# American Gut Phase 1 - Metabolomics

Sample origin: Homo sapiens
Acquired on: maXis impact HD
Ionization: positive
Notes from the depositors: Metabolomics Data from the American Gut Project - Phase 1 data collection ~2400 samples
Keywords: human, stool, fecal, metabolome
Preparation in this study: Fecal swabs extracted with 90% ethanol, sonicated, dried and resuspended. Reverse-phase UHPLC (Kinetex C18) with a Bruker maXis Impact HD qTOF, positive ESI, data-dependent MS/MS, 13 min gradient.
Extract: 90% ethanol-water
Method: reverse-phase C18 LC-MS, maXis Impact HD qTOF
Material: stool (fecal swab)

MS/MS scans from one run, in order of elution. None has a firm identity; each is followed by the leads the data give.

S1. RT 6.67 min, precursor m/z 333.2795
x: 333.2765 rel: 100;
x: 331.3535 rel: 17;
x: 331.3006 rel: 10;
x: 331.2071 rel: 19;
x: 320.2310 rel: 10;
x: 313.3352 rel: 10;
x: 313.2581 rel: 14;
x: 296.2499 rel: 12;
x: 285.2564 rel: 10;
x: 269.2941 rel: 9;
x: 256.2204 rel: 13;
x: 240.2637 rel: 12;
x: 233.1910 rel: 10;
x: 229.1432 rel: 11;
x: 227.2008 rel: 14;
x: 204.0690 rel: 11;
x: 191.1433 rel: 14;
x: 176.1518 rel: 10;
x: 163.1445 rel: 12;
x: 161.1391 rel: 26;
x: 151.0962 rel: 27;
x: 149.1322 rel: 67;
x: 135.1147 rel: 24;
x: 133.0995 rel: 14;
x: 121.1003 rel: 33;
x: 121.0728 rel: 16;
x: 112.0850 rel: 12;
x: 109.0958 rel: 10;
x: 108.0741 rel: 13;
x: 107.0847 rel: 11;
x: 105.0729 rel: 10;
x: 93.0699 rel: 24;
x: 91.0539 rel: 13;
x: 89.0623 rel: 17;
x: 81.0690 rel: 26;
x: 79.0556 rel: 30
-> Ion formula probably C22H37O2+.

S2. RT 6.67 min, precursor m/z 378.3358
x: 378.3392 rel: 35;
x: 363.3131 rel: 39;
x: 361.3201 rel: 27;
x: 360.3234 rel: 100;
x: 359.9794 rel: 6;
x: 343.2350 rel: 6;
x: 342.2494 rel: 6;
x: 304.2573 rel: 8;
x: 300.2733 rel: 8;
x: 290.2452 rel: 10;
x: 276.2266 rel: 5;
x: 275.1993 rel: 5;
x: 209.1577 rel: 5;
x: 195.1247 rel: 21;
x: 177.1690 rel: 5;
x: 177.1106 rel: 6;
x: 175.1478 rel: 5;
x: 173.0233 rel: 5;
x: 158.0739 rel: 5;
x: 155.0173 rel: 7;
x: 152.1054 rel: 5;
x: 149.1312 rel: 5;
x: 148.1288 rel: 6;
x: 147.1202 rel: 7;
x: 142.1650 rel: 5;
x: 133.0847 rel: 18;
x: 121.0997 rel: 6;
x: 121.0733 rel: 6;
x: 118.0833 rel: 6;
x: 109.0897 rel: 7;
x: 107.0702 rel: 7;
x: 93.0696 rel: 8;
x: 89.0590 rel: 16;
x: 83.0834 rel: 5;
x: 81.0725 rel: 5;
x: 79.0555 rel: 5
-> Ion formula probably C24H44NO2+.

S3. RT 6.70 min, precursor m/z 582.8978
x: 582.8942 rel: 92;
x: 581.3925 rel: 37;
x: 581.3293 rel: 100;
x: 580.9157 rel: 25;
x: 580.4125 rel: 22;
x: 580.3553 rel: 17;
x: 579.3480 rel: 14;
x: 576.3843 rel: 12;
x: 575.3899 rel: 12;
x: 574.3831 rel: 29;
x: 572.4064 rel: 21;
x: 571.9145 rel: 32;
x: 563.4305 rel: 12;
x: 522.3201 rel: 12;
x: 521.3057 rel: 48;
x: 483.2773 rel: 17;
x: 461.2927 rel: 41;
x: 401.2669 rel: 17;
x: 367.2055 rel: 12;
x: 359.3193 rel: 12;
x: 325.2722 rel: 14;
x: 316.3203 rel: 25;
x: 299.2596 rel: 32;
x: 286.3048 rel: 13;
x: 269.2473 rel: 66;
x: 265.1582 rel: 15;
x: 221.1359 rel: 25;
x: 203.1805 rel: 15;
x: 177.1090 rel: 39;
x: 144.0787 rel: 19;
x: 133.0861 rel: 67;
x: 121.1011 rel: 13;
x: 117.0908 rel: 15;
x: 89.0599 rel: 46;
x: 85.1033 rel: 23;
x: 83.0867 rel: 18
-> Small ions: 133.0861 C6H13O3+, 121.1011 C9H13+, 117.0908 C6H13O2+, 89.0599 C4H9O2+. Often a marker: 133.0861 (polyethylene glycol unit), 89.0599 (polyethylene glycol unit); isomers are possible.

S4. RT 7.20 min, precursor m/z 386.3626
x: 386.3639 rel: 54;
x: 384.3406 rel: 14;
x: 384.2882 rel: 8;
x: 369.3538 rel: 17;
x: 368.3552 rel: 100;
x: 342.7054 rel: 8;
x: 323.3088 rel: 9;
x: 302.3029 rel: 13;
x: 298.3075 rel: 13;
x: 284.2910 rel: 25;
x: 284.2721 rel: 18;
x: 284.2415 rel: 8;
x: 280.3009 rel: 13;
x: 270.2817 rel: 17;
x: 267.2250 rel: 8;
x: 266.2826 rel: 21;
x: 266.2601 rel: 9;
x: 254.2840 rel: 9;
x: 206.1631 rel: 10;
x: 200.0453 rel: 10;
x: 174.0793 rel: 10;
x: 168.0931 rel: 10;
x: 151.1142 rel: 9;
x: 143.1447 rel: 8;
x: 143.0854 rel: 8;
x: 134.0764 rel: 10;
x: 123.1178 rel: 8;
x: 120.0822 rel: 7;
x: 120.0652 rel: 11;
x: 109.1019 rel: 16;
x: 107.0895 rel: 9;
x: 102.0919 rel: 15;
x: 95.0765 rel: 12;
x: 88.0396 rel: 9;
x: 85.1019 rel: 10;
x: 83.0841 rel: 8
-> Ion formula probably C23H48NO3+.

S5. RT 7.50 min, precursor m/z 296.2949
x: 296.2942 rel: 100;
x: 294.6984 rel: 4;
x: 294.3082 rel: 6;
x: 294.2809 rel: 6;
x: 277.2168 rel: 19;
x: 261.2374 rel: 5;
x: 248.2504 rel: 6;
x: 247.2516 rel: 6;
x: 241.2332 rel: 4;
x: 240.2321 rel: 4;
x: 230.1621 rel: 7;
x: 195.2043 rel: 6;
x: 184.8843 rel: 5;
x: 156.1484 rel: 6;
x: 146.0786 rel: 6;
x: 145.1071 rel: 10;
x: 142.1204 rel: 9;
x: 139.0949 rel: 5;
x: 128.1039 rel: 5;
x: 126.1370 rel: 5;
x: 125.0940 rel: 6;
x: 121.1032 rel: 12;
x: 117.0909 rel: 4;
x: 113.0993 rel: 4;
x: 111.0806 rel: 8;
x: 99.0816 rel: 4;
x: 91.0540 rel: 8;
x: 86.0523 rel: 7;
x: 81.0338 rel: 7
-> Ion formula probably C19H38NO+. This scan alone may not settle the call.

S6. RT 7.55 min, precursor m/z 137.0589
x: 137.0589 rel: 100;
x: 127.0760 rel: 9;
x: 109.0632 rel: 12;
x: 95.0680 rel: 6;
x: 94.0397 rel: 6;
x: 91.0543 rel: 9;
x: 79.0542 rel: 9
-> Ion formula probably C8H9O2+. This scan alone may not settle the call.

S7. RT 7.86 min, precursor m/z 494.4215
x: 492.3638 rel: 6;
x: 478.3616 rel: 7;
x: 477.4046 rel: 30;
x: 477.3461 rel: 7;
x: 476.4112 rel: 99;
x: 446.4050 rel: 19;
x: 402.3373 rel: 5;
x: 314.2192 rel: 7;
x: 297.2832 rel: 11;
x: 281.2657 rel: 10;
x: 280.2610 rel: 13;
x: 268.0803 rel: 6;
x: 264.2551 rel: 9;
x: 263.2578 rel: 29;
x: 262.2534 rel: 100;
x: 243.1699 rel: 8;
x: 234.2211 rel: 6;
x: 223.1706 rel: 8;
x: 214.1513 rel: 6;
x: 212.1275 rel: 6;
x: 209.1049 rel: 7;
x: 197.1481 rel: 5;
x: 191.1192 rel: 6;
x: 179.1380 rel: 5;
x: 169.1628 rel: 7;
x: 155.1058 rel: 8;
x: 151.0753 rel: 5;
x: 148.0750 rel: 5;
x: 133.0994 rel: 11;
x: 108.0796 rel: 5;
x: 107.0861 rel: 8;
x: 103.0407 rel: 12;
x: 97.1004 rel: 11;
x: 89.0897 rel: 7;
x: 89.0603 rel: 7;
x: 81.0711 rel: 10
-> Formula candidates: C30H56NO4+ (36% of fragment height). If right, neutral C30H55NO4, [M+H]+. Assuming C30H56NO4+: fragment formulas: 476.4112 C30H54NO3+, 262.2534 C18H32N+, 234.2211 C16H28N+, 212.1275 C11H18NO3+, 155.1058 C9H15O2+, 151.0753 C9H11O2+, 148.0750 C9H10NO+, 107.0861 C8H11+, 97.1004 C7H13+. Precursor loses H2O to 476.4112.

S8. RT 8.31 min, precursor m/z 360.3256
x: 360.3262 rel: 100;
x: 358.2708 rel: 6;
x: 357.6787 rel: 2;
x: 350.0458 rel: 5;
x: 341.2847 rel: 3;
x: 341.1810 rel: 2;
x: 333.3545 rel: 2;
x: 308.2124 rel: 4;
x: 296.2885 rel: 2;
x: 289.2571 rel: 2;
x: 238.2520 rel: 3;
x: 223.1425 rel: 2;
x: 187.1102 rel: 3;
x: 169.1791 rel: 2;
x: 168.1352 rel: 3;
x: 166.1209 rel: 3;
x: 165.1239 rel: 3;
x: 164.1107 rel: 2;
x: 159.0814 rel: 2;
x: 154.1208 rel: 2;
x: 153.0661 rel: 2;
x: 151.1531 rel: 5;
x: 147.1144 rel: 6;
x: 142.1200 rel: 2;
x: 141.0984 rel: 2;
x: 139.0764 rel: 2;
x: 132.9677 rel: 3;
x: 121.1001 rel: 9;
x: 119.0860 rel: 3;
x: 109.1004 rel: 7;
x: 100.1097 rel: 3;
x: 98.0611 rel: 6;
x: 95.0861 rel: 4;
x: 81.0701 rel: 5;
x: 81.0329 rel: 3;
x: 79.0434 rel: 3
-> Ion formula probably C24H42NO+. The call may need more than this one scan.

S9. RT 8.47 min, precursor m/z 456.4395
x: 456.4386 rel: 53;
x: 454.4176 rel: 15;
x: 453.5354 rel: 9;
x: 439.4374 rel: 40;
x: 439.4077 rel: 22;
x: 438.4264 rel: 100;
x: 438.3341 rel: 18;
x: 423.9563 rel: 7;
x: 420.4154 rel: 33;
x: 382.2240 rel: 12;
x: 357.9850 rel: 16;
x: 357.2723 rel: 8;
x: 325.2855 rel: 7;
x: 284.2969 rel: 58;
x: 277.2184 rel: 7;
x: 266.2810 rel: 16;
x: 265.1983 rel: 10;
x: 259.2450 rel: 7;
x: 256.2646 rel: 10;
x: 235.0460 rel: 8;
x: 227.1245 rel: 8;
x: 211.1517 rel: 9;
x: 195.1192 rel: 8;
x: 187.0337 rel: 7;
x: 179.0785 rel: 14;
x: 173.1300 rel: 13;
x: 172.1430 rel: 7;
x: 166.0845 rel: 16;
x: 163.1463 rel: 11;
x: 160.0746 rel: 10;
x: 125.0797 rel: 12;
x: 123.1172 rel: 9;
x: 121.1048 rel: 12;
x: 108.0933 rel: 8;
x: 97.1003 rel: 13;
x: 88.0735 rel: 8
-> Ion formula probably C28H58NO3+.

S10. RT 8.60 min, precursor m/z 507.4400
x: 507.4351 rel: 4 id: precursor;
x: 491.4324 rel: 3;
x: 489.4295 rel: 4;
x: 312.2870 rel: 7;
x: 311.2912 rel: 8;
x: 293.2809 rel: 6;
x: 284.2961 rel: 5;
x: 275.2737 rel: 14 id: C20H35+;
x: 256.2619 rel: 4;
x: 216.1666 rel: 3;
x: 215.1655 rel: 31;
x: 211.2072 rel: 4;
x: 199.1595 rel: 4;
x: 198.1574 rel: 16;
x: 197.1539 rel: 100 id: C12H21O2+;
x: 180.1826 rel: 3;
x: 179.1418 rel: 9 id: C12H19O+;
x: 165.1615 rel: 6;
x: 161.1328 rel: 16 id: C12H17+;
x: 151.1485 rel: 8 id: C11H19+;
x: 149.1296 rel: 4;
x: 137.1314 rel: 14 id: C10H17+;
x: 137.0982 rel: 3;
x: 135.1166 rel: 11 id: C10H15+;
x: 133.1049 rel: 5;
x: 129.1229 rel: 4;
x: 125.1341 rel: 4;
x: 123.1180 rel: 10;
x: 121.1030 rel: 4;
x: 110.1042 rel: 4;
x: 109.1016 rel: 11 id: C8H13+;
x: 97.1020 rel: 9 id: C7H13+;
x: 95.0851 rel: 25 id: C7H11+;
x: 83.0838 rel: 6;
x: 81.0707 rel: 8 id: C6H9+
-> Ion formula probably C32H59O4+.

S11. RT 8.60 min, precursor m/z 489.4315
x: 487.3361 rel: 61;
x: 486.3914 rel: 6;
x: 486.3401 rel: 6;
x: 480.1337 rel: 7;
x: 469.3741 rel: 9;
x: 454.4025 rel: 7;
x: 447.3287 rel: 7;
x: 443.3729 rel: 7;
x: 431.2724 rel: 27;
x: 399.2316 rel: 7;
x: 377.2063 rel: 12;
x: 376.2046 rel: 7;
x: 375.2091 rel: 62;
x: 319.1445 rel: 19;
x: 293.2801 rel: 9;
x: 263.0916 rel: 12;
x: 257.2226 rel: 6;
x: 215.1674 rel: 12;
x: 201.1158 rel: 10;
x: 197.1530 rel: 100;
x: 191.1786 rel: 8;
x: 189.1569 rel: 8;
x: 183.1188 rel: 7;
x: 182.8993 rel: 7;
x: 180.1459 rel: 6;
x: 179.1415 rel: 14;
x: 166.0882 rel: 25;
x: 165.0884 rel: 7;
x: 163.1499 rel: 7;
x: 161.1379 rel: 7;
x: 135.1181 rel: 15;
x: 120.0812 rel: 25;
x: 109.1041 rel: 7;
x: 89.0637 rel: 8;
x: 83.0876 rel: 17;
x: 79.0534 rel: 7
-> Small ions: 120.0812 C8H10N+, 79.0534 C6H7+. Often a marker: 120.0812 (phenylalanine immonium); isomers are possible.

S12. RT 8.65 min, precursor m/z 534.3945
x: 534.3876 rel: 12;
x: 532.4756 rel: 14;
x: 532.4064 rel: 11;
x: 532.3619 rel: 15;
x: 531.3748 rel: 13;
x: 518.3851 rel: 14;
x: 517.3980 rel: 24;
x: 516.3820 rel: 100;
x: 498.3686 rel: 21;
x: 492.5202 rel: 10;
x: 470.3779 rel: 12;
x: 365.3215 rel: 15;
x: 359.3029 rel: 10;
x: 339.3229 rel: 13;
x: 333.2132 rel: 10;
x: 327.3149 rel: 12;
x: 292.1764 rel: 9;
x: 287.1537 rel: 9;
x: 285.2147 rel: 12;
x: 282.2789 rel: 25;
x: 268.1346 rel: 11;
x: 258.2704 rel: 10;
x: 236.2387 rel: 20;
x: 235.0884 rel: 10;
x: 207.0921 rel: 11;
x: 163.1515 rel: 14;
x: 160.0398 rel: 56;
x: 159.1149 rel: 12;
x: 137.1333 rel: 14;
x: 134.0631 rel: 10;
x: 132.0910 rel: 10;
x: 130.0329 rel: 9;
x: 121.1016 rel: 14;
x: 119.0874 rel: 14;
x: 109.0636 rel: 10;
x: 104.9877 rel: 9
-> Ion formula probably C35H52NO3+.

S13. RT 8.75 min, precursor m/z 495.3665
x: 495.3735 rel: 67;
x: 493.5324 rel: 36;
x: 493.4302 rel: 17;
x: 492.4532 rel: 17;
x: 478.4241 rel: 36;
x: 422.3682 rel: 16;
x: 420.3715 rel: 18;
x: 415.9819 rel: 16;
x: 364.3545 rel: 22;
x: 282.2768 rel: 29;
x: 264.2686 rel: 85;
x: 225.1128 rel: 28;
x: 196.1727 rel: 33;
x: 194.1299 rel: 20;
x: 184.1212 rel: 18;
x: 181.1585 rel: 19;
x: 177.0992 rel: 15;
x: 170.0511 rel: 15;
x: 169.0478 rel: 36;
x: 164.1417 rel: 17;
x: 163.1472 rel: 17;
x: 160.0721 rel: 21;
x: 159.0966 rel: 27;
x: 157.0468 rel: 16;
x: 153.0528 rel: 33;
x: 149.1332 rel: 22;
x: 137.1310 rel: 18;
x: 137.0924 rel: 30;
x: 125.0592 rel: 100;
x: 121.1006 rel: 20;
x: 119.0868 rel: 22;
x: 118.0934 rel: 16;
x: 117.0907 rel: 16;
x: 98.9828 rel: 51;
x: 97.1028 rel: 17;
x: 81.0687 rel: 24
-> Small ions: 163.1472 C12H19+, 121.1006 C9H13+, 117.0907 C6H13O2+.

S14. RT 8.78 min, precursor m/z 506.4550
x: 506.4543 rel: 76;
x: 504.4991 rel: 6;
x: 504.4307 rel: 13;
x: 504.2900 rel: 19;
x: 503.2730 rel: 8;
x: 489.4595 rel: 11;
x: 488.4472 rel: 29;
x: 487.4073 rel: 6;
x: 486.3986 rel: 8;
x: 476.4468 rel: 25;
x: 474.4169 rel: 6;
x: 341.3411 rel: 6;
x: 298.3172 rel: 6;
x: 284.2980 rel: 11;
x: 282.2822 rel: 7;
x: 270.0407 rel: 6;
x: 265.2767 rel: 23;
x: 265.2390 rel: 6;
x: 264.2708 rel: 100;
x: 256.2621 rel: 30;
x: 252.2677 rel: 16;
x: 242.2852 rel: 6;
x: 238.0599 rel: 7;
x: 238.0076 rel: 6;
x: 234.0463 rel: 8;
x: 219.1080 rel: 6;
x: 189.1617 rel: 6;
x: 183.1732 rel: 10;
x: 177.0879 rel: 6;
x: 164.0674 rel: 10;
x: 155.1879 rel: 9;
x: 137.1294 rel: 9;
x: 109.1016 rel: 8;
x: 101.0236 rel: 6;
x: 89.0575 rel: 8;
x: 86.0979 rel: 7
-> Ion formula probably C32H60NO3+.

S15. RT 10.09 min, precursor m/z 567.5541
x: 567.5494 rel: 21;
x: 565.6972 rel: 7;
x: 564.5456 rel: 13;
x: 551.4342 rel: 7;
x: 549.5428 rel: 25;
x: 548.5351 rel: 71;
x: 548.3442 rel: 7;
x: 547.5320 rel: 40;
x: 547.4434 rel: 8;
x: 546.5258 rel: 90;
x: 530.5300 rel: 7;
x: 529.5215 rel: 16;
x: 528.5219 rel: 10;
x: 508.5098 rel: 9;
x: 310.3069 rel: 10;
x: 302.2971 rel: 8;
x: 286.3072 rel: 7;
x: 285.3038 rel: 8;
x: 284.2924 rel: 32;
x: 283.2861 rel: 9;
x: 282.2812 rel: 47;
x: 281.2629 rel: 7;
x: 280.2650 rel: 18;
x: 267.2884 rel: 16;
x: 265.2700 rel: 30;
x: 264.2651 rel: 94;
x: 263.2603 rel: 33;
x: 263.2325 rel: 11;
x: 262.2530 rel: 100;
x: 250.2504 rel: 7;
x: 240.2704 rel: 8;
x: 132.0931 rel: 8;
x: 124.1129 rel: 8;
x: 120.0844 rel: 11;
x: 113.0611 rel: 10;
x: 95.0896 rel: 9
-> The ion is C36H72NO3+. What was isolated is the M+1 isotope of that ion.

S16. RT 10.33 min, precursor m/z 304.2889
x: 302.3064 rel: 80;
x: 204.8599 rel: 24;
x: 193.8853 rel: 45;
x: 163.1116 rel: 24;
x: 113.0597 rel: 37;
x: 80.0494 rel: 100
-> Small ions: 80.0494 C5H6N+.

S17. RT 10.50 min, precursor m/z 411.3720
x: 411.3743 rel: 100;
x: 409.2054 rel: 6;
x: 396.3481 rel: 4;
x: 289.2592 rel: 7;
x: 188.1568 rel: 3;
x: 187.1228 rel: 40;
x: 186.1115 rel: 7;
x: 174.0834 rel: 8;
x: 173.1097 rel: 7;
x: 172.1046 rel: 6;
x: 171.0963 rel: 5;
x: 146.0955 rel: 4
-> Ion formula probably C28H47N2+.
